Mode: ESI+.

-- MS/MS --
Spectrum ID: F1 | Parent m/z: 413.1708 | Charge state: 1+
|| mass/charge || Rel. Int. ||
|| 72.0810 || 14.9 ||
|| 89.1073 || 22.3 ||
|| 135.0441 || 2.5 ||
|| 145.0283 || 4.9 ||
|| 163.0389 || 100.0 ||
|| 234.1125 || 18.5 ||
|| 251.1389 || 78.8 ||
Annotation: [M+H]+ of C22H24N2O6; best candidate, uncertain: Dicaffeoylputrescine, O=C(C=Cc1ccc(O)c(O)c1)NCCCCNC(=O)C=Cc1ccc(O)c(O)c1. RT 194 s.
Candidates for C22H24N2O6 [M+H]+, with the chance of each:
  Dicaffeoylputrescine, O=C(C=Cc1ccc(O)c(O)c1)NCCCCNC(=O)C=Cc1ccc(O)c(O)c1, p=65%
  none of these, p=35%
Annotated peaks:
  251.1389 C13H19N2O3+ loss of C9H6O3
  234.1125 C13H16NO3+ loss of C9H9NO3
  163.0389 C9H7O3+
  145.0283 C9H5O2+
  89.1073 C4H13N2+
  72.0810 C4H10N+

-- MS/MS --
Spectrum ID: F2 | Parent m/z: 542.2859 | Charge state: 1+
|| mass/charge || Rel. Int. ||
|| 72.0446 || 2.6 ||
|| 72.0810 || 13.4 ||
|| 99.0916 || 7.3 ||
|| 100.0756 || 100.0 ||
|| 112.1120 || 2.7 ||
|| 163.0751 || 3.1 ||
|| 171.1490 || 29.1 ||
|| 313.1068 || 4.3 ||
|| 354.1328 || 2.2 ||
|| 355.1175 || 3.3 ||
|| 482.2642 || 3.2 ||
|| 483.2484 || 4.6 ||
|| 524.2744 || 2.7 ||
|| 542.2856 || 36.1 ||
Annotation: Likely formula C29H39N3O7 ([M+H]+, ion C29H40N3O7+). RT 196 s.
Annotated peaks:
  542.2856 precursor
  483.2484 C27H35N2O6+ loss of C2H5NO
  313.1068 C18H17O5+
  171.1490 C9H19N2O+
  100.0756 C5H10NO+
  99.0916 C5H11N2+
  72.0810 C4H10N+

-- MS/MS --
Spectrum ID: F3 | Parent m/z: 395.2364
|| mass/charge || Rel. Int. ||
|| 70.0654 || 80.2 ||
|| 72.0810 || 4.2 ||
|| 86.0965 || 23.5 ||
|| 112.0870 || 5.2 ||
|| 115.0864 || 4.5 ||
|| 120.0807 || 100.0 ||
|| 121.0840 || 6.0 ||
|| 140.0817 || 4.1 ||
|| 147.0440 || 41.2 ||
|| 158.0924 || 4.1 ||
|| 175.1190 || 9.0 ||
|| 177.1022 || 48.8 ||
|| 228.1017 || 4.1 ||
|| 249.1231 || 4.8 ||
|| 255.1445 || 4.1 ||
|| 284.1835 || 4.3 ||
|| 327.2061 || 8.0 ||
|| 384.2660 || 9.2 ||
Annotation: Tentative formulas, best first: C21H35N2O3S+, score 0.45. By mass alone: 120.0807 C8H10N+, 112.0870 C5H10N3+, 86.0965 C5H12N+, 70.0654 C4H8N+. Commonly read as 120.0807 (phenylalanine immonium), 86.0965 (leucine or isoleucine immonium), 70.0654 (proline immonium), though other structures fit. RT 199 s.

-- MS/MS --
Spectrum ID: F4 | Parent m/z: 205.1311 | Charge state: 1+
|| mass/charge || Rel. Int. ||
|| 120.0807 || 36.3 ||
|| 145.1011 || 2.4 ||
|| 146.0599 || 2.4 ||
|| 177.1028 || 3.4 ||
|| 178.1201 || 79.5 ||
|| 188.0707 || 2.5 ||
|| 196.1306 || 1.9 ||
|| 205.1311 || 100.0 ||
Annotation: Ion formula C10H18N2NaO+; adduct and structure open. A better scan would help confirm this. RT 202 s.
Annotated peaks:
  205.1311 precursor
  178.1201 C9H17NNaO+ loss of HCN
  120.0807 C8H10N+ loss of C2H8NNaO

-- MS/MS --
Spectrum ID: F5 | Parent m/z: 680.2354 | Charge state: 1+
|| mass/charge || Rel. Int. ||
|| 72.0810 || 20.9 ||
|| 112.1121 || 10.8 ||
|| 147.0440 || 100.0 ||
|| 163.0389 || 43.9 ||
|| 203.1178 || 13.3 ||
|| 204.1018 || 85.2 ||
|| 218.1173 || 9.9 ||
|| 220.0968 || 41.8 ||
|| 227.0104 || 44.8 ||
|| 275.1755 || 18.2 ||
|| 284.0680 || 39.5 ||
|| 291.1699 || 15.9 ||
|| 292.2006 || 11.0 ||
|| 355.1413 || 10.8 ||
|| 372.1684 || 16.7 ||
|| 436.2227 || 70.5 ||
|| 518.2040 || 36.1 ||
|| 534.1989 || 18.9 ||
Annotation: By mass alone: 112.1121 C7H14N+, 72.0810 C4H10N+. RT 202 s.

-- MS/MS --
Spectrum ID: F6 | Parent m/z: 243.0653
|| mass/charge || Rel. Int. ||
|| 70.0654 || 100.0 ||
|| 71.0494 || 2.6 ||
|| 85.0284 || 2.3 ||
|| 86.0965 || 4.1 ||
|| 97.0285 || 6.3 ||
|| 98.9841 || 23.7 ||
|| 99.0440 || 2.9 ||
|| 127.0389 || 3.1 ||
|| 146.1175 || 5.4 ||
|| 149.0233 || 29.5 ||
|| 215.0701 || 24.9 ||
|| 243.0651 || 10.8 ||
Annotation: Precursor loses CO to 215.0701. By mass alone: 97.0285 C5H5O2+, 70.0654 C4H8N+. Commonly read as 70.0654 (proline immonium), though other structures fit. RT 204 s.

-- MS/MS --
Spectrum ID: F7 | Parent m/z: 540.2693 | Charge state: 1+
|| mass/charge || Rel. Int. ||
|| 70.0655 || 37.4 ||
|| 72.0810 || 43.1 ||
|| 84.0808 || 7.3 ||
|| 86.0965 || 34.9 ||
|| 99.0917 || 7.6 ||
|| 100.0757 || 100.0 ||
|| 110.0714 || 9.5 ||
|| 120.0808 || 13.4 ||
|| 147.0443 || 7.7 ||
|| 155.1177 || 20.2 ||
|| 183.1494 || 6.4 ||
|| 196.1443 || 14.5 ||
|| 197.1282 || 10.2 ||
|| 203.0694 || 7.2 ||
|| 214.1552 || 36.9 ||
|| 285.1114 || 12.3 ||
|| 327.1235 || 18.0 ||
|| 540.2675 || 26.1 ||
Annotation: Likely formula C29H37N3O7 ([M+H]+, ion C29H38N3O7+). A better scan would help confirm this. RT 205 s.
Annotated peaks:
  540.2675 precursor
  327.1235 C19H19O5+
  285.1114 C17H17O4+
  214.1552 C10H20N3O2+
  203.0694 C12H11O3+
  197.1282 C10H17N2O2+
  196.1443 C10H18N3O+
  183.1494 C10H19N2O+
  155.1177 C8H15N2O+
  147.0443 C9H7O2+
  120.0808 C8H10N+
  110.0714 C5H8N3+
  100.0757 C5H10NO+
  99.0917 C5H11N2+
  86.0965 C5H12N+
  84.0808 C5H10N+
  72.0810 C4H10N+
  70.0655 C4H8N+

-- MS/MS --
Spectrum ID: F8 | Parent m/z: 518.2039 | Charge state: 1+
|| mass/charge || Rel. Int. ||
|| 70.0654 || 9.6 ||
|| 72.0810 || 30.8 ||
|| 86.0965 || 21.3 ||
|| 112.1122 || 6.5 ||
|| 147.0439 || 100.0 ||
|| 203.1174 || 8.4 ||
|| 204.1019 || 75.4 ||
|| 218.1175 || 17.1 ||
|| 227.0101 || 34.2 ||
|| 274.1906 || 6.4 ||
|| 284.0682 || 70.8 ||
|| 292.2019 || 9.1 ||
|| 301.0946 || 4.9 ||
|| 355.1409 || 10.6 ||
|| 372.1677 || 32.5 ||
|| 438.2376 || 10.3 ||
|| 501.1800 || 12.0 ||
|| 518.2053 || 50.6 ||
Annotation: Tentative formulas, best first: C25H33N3O7P+, score 0.24. Precursor loses HPO3 to 438.2376. By mass alone: 112.1122 C7H14N+, 86.0965 C5H12N+, 72.0810 C4H10N+, 70.0654 C4H8N+. Commonly read as 86.0965 (leucine or isoleucine immonium), though other structures fit. RT 206 s.

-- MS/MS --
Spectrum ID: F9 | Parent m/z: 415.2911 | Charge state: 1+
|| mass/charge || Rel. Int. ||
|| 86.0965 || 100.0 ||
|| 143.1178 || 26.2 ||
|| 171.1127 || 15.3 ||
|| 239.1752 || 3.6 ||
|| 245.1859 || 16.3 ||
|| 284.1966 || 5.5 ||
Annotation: [M+H]+ of C20H38N4O5; a weak lead is CC(C)CC(NC(=O)C(CC(C)C)NC(=O)C(NC(=O)C(C)N)C(C)C)C(=O)O or something close to it. Likely class: Polypeptides. RT 207 s.
Annotated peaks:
  284.1966 C14H26N3O3+ loss of C6H13NO2
  245.1859 C12H25N2O3+ loss of C8H14N2O2
  171.1127 C8H15N2O2+
  143.1178 C7H15N2O+
  86.0965 C5H12N+

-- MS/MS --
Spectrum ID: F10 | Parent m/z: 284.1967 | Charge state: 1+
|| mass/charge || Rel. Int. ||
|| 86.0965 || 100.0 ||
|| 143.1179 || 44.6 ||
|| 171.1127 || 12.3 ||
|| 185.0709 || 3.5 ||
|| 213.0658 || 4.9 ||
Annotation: Likely formula C14H25N3O3 ([M+H]+, ion C14H26N3O3+). Likely class: Carboxylic acids and derivatives. RT 207 s.
Candidates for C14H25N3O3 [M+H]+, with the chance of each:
  CCC(C)C1NC(=O)CNC(=O)C(C(C)CC)NC1=O (in silico), p=6%
  CCC(C)C1NC(=O)CNC(=O)C(CC(C)C)NC1=O (in silico), p=4%
  none of these, p=90%
Annotated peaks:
  171.1127 C8H15N2O2+ loss of C6H11NO
  143.1179 C7H15N2O+ loss of C7H11NO2
  86.0965 C5H12N+ loss of C9H14N2O3

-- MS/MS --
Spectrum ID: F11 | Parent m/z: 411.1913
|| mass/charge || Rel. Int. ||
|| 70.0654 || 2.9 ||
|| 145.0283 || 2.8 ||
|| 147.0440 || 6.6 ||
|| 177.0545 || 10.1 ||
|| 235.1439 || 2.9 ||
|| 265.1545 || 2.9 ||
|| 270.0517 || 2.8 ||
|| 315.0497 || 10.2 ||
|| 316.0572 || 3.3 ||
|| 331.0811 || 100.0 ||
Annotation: Ion formula C23H27N2O5+; adduct and structure open. A better scan would help confirm this. Much of the strong signal is not assigned to this ion. RT 211 s.

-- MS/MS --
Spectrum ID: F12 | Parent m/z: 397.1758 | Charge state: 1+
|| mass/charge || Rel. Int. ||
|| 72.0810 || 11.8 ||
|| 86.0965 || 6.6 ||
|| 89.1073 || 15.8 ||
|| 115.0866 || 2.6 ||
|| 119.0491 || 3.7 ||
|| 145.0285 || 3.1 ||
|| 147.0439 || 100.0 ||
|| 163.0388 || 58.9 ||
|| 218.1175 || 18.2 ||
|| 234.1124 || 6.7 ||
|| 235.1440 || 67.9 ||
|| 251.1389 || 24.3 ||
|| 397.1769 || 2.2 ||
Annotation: Likely O=C(C=Cc1ccc(O)cc1)NCCCCNC(=O)C=Cc1ccc(O)c(O)c1 (C22H24N2O5, [M+H]+). Likely class: Cinnamic acids and derivatives. RT 212 s.
Candidates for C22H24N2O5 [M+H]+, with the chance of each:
  O=C(C=Cc1ccc(O)cc1)NCCCCNC(=O)C=Cc1ccc(O)c(O)c1, p=75%
  none of these, p=25%
Annotated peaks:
  397.1769 precursor
  251.1389 C13H19N2O3+ from *NCCCCNC(=O)C=Cc1ccc(O)c(O)c1
  235.1440 C13H19N2O2+ from *NCCCCNC(=O)C=Cc1ccc(O)cc1
  234.1124 C13H16NO3+ from *CCCCNC(=O)C=Cc1ccc(O)c(O)c1
  218.1175 C13H16NO2+ from *CCCCNC(=O)C=Cc1ccc(O)cc1
  163.0388 C9H7O3+ caffeoyl acylium
  147.0439 C9H7O2+ coumaroyl acylium
  89.1073 C4H13N2+
  86.0965 C5H12N+
  72.0810 C4H10N+

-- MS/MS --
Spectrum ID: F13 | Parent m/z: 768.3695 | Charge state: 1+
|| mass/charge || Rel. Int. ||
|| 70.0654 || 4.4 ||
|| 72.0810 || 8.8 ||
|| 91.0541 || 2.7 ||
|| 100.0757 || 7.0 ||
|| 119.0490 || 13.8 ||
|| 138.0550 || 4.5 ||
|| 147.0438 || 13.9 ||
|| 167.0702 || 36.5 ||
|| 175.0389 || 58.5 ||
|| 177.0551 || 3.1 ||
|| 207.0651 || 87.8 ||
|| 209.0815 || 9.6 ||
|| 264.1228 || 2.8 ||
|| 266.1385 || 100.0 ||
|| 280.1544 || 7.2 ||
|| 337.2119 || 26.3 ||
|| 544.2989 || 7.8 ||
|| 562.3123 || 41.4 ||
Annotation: By mass alone: 100.0757 C5H10NO+, 72.0810 C4H10N+. RT 212 s.

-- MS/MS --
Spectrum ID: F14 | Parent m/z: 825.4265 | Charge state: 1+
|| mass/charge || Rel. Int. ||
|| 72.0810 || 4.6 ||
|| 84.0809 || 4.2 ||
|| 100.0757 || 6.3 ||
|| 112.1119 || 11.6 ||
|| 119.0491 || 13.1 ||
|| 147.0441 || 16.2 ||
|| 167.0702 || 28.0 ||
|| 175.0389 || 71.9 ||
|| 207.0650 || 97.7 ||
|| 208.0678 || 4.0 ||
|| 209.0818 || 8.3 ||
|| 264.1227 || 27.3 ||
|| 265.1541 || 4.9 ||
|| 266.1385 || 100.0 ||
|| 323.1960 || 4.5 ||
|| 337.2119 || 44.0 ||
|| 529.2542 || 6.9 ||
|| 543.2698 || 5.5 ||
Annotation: By mass alone: 112.1119 C7H14N+, 100.0757 C5H10NO+. RT 213 s.

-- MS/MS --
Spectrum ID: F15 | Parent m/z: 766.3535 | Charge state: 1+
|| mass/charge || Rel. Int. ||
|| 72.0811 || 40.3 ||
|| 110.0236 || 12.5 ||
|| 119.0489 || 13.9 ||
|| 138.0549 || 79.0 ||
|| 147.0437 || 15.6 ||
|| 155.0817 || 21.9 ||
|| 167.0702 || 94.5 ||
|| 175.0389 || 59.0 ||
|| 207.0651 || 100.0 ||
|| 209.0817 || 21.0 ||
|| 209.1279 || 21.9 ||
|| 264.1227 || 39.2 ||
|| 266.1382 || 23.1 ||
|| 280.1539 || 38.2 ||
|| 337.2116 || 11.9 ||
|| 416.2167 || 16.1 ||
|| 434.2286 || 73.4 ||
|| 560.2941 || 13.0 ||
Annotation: By mass alone: 155.0817 C7H11N2O2+, 138.0549 C7H8NO2+, 110.0236 C5H4NO2+, 72.0811 C4H10N+. RT 214 s.

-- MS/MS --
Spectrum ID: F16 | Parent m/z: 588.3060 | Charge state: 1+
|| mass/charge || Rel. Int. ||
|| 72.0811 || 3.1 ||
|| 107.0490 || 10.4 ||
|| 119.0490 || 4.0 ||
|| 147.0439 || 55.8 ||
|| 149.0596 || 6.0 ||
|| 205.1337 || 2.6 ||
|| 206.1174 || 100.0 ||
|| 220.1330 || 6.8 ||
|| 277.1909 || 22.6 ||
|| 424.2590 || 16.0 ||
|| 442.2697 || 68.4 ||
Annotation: By mass alone: 107.0490 C7H7O+. RT 214 s.

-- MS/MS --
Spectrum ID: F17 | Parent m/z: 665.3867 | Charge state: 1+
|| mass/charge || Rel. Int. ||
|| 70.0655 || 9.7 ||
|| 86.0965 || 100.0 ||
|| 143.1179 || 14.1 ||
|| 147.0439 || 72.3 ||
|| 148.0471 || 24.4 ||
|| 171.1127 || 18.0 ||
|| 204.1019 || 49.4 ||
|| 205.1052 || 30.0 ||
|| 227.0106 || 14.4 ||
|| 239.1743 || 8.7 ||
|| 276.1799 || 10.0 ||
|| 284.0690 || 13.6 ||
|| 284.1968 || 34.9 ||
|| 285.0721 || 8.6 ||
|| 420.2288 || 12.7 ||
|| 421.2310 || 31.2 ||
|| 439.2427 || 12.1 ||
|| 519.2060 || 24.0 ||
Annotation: By mass alone: 171.1127 C8H15N2O2+, 143.1179 C7H15N2O+, 86.0965 C5H12N+, 70.0655 C4H8N+. Commonly read as 86.0965 (leucine or isoleucine immonium), though other structures fit. RT 215 s.

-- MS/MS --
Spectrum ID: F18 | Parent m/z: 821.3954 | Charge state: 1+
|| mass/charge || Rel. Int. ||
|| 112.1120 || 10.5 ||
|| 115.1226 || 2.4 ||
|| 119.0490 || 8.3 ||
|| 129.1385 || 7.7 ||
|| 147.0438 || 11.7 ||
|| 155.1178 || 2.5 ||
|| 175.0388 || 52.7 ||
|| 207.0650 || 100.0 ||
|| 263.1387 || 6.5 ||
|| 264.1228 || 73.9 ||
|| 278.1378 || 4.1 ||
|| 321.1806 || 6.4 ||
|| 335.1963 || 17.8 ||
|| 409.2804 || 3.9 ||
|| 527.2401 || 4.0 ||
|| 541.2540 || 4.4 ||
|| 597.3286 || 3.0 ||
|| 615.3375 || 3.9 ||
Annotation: By mass alone: 129.1385 C7H17N2+, 112.1120 C7H14N+. RT 216 s.

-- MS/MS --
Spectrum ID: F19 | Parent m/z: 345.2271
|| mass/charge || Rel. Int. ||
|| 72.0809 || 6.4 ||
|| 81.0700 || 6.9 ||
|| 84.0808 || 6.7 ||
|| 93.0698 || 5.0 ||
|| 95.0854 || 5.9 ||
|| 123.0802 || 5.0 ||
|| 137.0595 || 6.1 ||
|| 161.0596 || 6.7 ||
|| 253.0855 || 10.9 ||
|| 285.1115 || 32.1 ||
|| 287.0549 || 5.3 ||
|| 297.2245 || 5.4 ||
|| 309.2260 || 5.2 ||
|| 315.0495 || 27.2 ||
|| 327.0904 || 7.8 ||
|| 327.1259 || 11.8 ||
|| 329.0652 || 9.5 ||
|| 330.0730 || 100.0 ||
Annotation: Best ion formula, uncertain: C18H33O6+. This ion alone may not settle the call. RT 217 s.

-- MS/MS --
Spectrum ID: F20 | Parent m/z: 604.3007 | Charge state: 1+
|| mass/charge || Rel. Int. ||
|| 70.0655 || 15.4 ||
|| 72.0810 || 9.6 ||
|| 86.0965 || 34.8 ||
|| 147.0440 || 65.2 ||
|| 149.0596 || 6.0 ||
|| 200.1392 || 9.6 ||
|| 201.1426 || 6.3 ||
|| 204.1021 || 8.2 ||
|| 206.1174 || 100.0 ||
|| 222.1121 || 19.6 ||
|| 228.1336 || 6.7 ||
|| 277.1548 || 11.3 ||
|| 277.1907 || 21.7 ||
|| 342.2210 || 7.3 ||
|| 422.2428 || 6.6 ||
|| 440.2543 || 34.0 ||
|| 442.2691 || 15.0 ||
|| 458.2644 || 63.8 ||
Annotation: By mass alone: 86.0965 C5H12N+, 72.0810 C4H10N+, 70.0655 C4H8N+. Commonly read as 70.0655 (proline immonium), though other structures fit. RT 217 s.

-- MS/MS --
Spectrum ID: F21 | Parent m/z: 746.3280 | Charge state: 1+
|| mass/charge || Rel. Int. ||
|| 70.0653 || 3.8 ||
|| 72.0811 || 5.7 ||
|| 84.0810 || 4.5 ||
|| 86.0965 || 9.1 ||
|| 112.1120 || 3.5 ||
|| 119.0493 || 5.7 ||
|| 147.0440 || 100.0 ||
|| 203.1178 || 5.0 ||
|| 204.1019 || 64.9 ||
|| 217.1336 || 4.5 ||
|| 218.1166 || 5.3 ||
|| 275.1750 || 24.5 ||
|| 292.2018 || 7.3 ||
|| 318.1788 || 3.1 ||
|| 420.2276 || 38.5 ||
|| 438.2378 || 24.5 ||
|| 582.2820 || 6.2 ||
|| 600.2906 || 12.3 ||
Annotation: Tentative formulas, best first: C40H48N3O11+, score 0.16. By mass alone: 86.0965 C5H12N+, 72.0811 C4H10N+. RT 220 s.

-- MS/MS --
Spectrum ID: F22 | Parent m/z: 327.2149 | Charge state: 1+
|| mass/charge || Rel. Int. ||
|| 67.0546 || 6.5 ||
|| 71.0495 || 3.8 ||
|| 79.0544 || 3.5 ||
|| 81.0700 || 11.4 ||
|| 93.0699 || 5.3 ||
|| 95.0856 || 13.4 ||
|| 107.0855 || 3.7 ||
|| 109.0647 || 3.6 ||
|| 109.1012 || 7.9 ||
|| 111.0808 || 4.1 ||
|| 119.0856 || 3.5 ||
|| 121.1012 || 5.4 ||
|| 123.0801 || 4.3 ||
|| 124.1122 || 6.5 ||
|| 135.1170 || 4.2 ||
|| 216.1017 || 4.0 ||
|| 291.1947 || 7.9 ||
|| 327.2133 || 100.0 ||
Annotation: Precursor loses 2 H2O to 291.1947. By mass alone: 124.1122 C8H14N+, 123.0801 C8H11O+, 119.0856 C9H11+, 111.0808 C7H11O+, 109.1012 C8H13+, 109.0647 C7H9O+, 107.0855 C8H11+, 95.0856 C7H11+, 93.0699 C7H9+, 81.0700 C6H9+, 79.0544 C6H7+, 71.0495 C4H7O+, 67.0546 C5H7+. RT 227 s.

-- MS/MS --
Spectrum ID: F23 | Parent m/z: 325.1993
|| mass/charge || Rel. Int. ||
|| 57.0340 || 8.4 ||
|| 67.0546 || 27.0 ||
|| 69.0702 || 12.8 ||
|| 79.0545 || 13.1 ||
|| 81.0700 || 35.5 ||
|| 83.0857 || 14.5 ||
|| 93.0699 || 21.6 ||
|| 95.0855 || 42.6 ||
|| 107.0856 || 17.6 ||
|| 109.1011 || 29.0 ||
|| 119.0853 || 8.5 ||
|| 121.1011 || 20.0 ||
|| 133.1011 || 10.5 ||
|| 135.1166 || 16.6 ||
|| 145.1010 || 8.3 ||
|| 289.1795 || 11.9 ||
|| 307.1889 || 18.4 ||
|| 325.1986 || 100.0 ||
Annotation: Precursor loses H2O to 307.1889. By mass alone: 145.1010 C11H13+, 133.1011 C10H13+, 119.0853 C9H11+, 109.1011 C8H13+, 107.0856 C8H11+, 95.0855 C7H11+, 93.0699 C7H9+, 83.0857 C6H11+, 81.0700 C6H9+, 79.0545 C6H7+, 69.0702 C5H9+, 67.0546 C5H7+, 57.0340 C3H5O+. RT 228 s.

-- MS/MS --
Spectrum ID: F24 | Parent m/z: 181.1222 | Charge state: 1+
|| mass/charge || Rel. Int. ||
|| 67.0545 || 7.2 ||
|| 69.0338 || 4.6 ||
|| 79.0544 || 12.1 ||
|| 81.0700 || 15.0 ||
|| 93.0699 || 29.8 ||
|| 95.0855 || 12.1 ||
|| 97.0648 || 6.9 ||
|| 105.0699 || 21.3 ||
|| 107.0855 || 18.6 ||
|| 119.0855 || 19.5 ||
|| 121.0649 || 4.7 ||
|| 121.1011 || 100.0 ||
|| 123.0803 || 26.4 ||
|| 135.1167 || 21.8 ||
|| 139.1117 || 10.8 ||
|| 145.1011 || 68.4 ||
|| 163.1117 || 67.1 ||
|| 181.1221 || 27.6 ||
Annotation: Likely Dihydroactinidiolide, CC1(C)CCCC2(C)OC(=O)C=C12 (C11H16O2, [M+H]+). Likely class: Benzofurans. RT 228 s.
Candidates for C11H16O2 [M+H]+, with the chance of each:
  Dihydroactinidiolide, CC1(C)CCCC2(C)OC(=O)C=C12, p=80%
  none of these, p=20%
Annotated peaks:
  181.1221 precursor
  163.1117 C11H15O+ loss of H2O
  145.1011 C11H13+ loss of 2 H2O
  139.1117 C9H15O+ loss of C2H2O
  123.0803 C8H11O+ loss of C3H6O
  121.0649 C8H9O+ loss of C3H8O
  119.0855 C9H11+ loss of C2H6O2
  107.0855 C8H11+ loss of C3H6O2
  105.0699 C8H9+ loss of C3H8O2
  97.0648 C6H9O+ loss of C5H8O
  95.0855 C7H11+ loss of C4H6O2
  93.0699 C7H9+ loss of C4H8O2
  81.0700 C6H9+ loss of C5H8O2
  79.0544 C6H7+ loss of C5H10O2
  69.0338 C4H5O+ loss of C7H12O
  67.0545 C5H7+ loss of C6H10O2

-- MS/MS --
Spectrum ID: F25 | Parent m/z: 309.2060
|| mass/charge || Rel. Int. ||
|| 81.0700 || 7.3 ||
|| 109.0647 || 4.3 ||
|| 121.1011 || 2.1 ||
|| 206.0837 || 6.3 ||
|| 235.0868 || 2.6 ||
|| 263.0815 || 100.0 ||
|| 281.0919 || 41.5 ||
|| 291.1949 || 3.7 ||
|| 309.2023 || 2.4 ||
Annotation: Ion formula C18H29O4+; adduct and structure open. A better scan would help confirm this. Much of the strong signal is not assigned to this ion. RT 230 s.

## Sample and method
Source given for the study: environmental samples
Instrument: Q Exactive
This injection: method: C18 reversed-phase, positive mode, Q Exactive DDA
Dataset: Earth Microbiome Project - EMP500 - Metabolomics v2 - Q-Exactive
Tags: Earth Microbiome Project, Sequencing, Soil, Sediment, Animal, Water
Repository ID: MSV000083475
